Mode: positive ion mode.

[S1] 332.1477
strong (>30%): 149.059 [C9H9O2+ (C9H13NO3 lost)]
medium (5-30%): 149.034 150.066 165.057 149.012 105.039 127.120 279.247 174.123 267.056 175.099
weak (<5%): 167.101 151.095 [C6H15O4+ (C12H7NO lost)] 321.138
Annotation: Ion formula C18H22NO5+; adduct and structure open. This scan alone may not settle the call. RT = 5.6 min.
Chance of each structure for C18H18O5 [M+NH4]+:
Diethylene glycol dibenzoate, O=C(OCCOCCOC(=O)c1ccccc1)c1ccccc1: 30%
none of these: 70%

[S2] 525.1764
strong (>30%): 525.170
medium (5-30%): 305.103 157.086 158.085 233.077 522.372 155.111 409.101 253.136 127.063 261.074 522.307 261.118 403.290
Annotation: Best ion formula, uncertain: C26H30NaO10+. This ion alone may not settle the call. RT = 5.6 min

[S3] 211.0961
strong (>30%): 149.060 [C9H9O2+ from *CCOC(=O)c1ccccc1] 105.034 [C7H5O+ benzoyl]
medium (5-30%): 157.084 106.033 149.020 133.106 97.099 150.062 153.096 193.122 150.025 85.005
weak (<5%): 109.066 [C7H9O+ (C4H6O3 lost)] 197.014
Annotation: [M+H]+ of C11H14O4, probably 2-(2-Hydroxyethoxy)ethyl benzoate, O=C(OCCOCCO)c1ccccc1. Class: Benzene and substituted derivatives. This scan alone may not settle the call. RT = 5.7 min.
Chance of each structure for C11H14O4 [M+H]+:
2-(2-Hydroxyethoxy)ethyl benzoate, O=C(OCCOCCO)c1ccccc1: 77%
none of these: 23%

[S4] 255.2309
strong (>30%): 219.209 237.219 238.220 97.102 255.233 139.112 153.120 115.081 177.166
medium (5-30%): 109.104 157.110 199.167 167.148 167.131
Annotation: Ion formula C16H31O2+; adduct and structure open. Some main peaks are unassigned, so the spectrum may be mixed. RT = 5.7 min

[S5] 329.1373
strong (>30%): 163.075 [C10H11O2+ (C9H10O3 lost)] 149.058 [C9H9O2+ (C10H12O3 lost)]
medium (5-30%): 164.077 119.046 91.058
weak (<5%): 150.053 149.980 327.202 293.164 115.075 222.147 275.125 99.080 245.144
Annotation: [M+H]+ of C19H20O5; best candidate, uncertain: 2-(2-benzoyloxyethoxy)ethyl 4-methylbenzoate, Cc1ccc(C(=O)OCCOCCOC(=O)c2ccccc2)cc1. Class: Benzene and substituted derivatives. RT = 5.7 min.
Chance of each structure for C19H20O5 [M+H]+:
2-(2-benzoyloxyethoxy)ethyl 4-methylbenzoate, Cc1ccc(C(=O)OCCOCCOC(=O)c2ccccc2)cc1: 58%
none of these: 42%

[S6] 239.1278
strong (>30%): 163.075 [C10H11O2+ (C3H8O2 lost)]
medium (5-30%): 105.037 117.089 164.080 95.085 [C7H11+ (C6H8O4 lost)] 109.090 220.211 164.047 163.119 93.057 163.003 221.111
weak (<5%): 125.097 221.192
Annotation: Likely formula C13H18O4 ([M+H]+, ion C13H19O4+). Class: Benzene and substituted derivatives. This scan alone may not settle the call. RT = 5.7 min

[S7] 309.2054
strong (>30%): 193.122 [C12H17O2+ (C6H12O2 lost)]
medium (5-30%): 194.123 291.199 309.203 [C18H29O4+ precursor] 292.203 293.211 165.084
weak (<5%): 153.092 [C9H13O2+ (C9H16O2 lost)] 147.968 293.189 307.224 194.082 275.209 137.058
Annotation: Best ion formula, uncertain: C18H29O4+. This scan alone may not settle the call. RT = 5.8 min

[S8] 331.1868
strong (>30%): 331.185 [C18H28NaO4+ precursor] 149.061 [C9H9O2+ (C9H19NaO2 lost)]
medium (5-30%): 149.031 163.077 [C10H11O2+ (C8H17NaO2 lost)] 289.159 95.083 199.148 91.052 149.005
weak (<5%): 150.064 307.147 105.032 329.169 259.256
Annotation: [M+Na]+ of C18H28O4; best candidate, uncertain: 2-(2-heptoxyethoxy)ethyl benzoate, CCCCCCCOCCOCCOC(=O)c1ccccc1. This scan alone may not settle the call. RT = 5.8 min.
Chance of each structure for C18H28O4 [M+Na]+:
2-(2-heptoxyethoxy)ethyl benzoate, CCCCCCCOCCOCCOC(=O)c1ccccc1: 52%
none of these: 48%

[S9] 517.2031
strong (>30%): 149.060 [C9H9O2+] 193.086 [C11H13O3+]
medium (5-30%): 307.120 [C16H19O6+] 150.063 351.140 105.032 [C7H5O+] 308.126 194.091
weak (<5%): 352.149 233.079 [C13H13O4+] 193.042 261.103 148.994 499.326
Annotation: Best ion formula, uncertain: C27H33O10+. Class: Benzene and substituted derivatives. This scan alone may not settle the call. RT = 5.8 min.
Chance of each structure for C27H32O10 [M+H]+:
O=C(CCCC(=O)OCCOCCOC(=O)c1ccccc1)OCCOCCOC(=O)c1ccccc1 (in silico): 12%
CC(C)(C(=O)OCCOCCOC(=O)c1ccccc1)C(=O)OCCOCCOC(=O)c1ccccc1 (in silico): 3%
none of these: 85%

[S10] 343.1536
strong (>30%): 163.077 [C10H11O2+ from *CC(C)OC(=O)c1ccccc1]
medium (5-30%): 164.076 289.119 [C20H17O2+ (3 H2O lost)] 105.037 233.052 323.259 163.026 341.228 295.227 164.031 176.997
weak (<5%): 289.248 341.177 267.221
Annotation: [M+H]+ of C20H22O5, probably Di(propylene glycol) dibenzoate, CC(COCC(C)OC(=O)c1ccccc1)OC(=O)c1ccccc1. RT = 5.8 min.
Chance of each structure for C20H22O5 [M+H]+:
Di(propylene glycol) dibenzoate, CC(COCC(C)OC(=O)c1ccccc1)OC(=O)c1ccccc1: 82%
2-(2-benzoyloxypropoxy)propyl benzoate, CC(COC(=O)c1ccccc1)OCC(C)OC(=O)c1ccccc1: 6%
none of these: 12%

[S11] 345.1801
strong (>30%): 345.179 [C19H25N2O4+ precursor]
medium (5-30%): 163.074 [C10H11O2+ (C9H14N2O2 lost)] 105.036 164.077 289.119 [C15H17N2O4+ (C4H8 lost)]
weak (<5%): 233.058 [C11H9N2O4+ (C8H16 lost)] 215.037 343.149 289.088 249.183 [C16H25O2+ (C3N2O2 lost)] 267.167 163.032 106.040 175.152
Annotation: Best ion formula, uncertain: C19H25N2O4+. RT = 5.8 min

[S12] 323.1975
strong (>30%): 323.197 [C15H32O5P+ precursor] 136.999 [C3H6O4P+ (C12H26O lost)] 267.137 [C11H24O5P+ (C4H8 lost)]
medium (5-30%): 211.064 193.061 [C7H14O4P+ (C8H18O lost)] 212.074 281.170 155.010 [C3H8O5P+ (C12H24 lost)] 321.207 138.003 281.116 307.226 108.999 195.184
Annotation: [M+H]+ of C15H31O5P; best candidate, uncertain: butyl 3-dibutoxyphosphorylpropanoate, CCCCOC(=O)CCP(=O)(OCCCC)OCCCC. Class: Organic phosphonic acids and derivatives. This scan alone may not settle the call. RT = 5.8 min.
Chance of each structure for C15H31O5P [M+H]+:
butyl 3-dibutoxyphosphorylpropanoate, CCCCOC(=O)CCP(=O)(OCCCC)OCCCC: 68%
none of these: 32%

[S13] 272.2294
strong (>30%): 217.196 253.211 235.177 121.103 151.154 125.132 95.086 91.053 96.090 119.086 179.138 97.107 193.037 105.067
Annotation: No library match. Formula: undetermined. RT = 5.8 min

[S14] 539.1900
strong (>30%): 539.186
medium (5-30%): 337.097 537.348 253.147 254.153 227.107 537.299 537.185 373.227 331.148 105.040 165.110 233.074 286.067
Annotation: Best ion formula, uncertain: C27H32NaO10+. This ion alone may not settle the call. RT = 5.9 min

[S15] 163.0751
strong (>30%): 163.076 [C10H11O2+ precursor] 105.032 [C7H5O+ (C3H6O lost)]
medium (5-30%): 108.065 104.629
weak (<5%): 105.543
Annotation: Ion formula C10H11O2+; adduct and structure open. This scan alone may not settle the call. RT = 5.9 min.
Chance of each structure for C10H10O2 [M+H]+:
Benzoylacetone, CC(=O)CC(=O)c1ccccc1: 26%
Allyl benzoate, C=CCOC(=O)c1ccccc1: 18%
none of these: 56%

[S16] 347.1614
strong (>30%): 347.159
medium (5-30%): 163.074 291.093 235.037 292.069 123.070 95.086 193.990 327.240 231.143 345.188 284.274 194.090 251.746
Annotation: Best ion formula, uncertain: C14H29NaO6P+. This ion alone may not settle the call. RT = 5.9 min

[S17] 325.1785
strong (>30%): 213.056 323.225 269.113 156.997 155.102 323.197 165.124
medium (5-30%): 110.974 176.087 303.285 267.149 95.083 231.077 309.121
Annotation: Best ion formula, uncertain: C14H30O6P+. This scan alone may not settle the call. Some main peaks are unassigned, so the spectrum may be mixed. RT = 5.9 min

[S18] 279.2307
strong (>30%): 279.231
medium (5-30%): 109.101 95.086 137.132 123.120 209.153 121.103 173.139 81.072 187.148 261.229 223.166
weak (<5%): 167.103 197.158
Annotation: Ion formula C18H31O2+; adduct and structure open. RT = 5.9 min

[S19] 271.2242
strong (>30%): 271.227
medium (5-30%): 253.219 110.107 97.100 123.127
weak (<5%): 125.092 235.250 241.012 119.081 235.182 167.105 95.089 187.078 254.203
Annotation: Best ion formula, uncertain: C16H31O3+. This scan alone may not settle the call. RT = 5.9 min

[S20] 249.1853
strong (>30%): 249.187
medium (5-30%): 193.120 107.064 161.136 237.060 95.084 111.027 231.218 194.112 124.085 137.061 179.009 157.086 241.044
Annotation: Ion formula C16H25O2+; adduct and structure open. This scan alone may not settle the call. RT = 5.9 min

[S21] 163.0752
strong (>30%): 163.075 [C10H11O2+ precursor] 105.034 [C7H5O+ (C3H6O lost)]
weak (<5%): 104.997 106.035 91.055
Annotation: Likely formula C10H10O2 ([M+H]+, ion C10H11O2+). RT = 6.0 min.
Chance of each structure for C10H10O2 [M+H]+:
Allyl benzoate, C=CCOC(=O)c1ccccc1: 25%
1-(7-methoxycyclohepta-1,3,4,6-tetraen-1-yl)ethanone, COC1=CC=C=CC=C1C(C)=O: 17%
Benzoylacetone, CC(=O)CC(=O)c1ccccc1: 16%
none of these: 42%

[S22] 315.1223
strong (>30%): 149.059 [C9H9O2+ from *CCOC(=O)c1ccccc1]
medium (5-30%): 105.032 [C7H5O+ benzoyl] 150.064
weak (<5%): 277.226 151.060 150.032 106.036 155.068 313.211 169.105 185.131
Annotation: [M+H]+ of C18H18O5, probably Diethylene glycol dibenzoate, O=C(OCCOCCOC(=O)c1ccccc1)c1ccccc1. RT = 6.0 min.
Chance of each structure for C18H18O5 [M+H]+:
Diethylene glycol dibenzoate, O=C(OCCOCCOC(=O)c1ccccc1)c1ccccc1: 84%
none of these: 16%

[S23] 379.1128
strong (>30%): 379.114 [C20H20NaO6+ precursor] 163.075 [C10H11O2+]
medium (5-30%): 105.035 [C7H5O+]
weak (<5%): 377.232 164.080 106.039 80.949 136.045 175.014 258.076 361.287 96.047 107.037 233.194
Annotation: Best ion formula, uncertain: C20H20NaO6+. This scan alone may not settle the call. RT = 6.0 min

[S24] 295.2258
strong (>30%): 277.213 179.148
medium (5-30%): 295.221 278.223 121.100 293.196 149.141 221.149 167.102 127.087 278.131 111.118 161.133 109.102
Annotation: Ion formula C18H31O3+; adduct and structure open. RT = 6.1 min

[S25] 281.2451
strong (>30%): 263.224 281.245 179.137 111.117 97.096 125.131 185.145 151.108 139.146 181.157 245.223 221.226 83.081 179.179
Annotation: Ion formula C18H33O2+; adduct and structure open. This scan alone may not settle the call. Some main peaks are unassigned, so the spectrum may be mixed. RT = 6.1 min

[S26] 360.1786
strong (>30%): 163.074 [C10H11O2+ (C10H15NO3 lost)]
medium (5-30%): 105.032 [C7H5O+] 164.078
weak (<5%): 343.153 215.024
Annotation: [M+NH4]+ of C20H22O5; best candidate, uncertain: Di(propylene glycol) dibenzoate, CC(COCC(C)OC(=O)c1ccccc1)OC(=O)c1ccccc1. Class: Benzene and substituted derivatives. RT = 6.1 min.
Chance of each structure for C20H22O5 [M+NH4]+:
Di(propylene glycol) dibenzoate, CC(COCC(C)OC(=O)c1ccccc1)OC(=O)c1ccccc1: 63%
2-(2-benzoyloxypropoxy)propyl benzoate, CC(COC(=O)c1ccccc1)OCC(C)OC(=O)c1ccccc1: 14%
2-(1-benzoyloxypropan-2-yloxy)propyl benzoate, CC(COC(=O)c1ccccc1)OC(C)COC(=O)c1ccccc1: 6%
3-(3-benzoyloxypropoxy)propyl benzoate, O=C(OCCCOCCCOC(=O)c1ccccc1)c1ccccc1: 4%
none of these: 13%

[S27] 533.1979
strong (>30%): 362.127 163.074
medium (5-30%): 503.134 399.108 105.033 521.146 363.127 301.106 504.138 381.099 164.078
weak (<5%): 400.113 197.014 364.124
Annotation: Best ion formula, uncertain: C26H26FN8O4+. This scan alone may not settle the call. RT = 6.1 min.
Chance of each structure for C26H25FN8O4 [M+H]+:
C#CCN(Cc1cc2c(=O)[nH]c(C)nc2cc1C)c1ccc(C(=O)NC(CCc2nn[nH]n2)C(=O)O)c(F)c1: 50%
none of these: 50%

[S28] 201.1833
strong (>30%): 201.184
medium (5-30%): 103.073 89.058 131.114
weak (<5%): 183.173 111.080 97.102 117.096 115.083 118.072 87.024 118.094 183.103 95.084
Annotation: Best ion formula, uncertain: C12H25O2+. RT = 6.2 min

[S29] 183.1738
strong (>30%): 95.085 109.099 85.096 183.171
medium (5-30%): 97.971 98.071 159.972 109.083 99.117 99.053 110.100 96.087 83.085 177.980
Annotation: Likely formula C12H22O ([M+H]+, ion C12H23O+). RT = 6.3 min

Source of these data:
Organism: Homo sapiens
MS platform: maXis
Run details: method: reverse phase C18, positive ESI, maXis II; clinical group: deceased; extract: 80% methanol; material: skin swab; treatment: decomposition of donor body outdoors
Data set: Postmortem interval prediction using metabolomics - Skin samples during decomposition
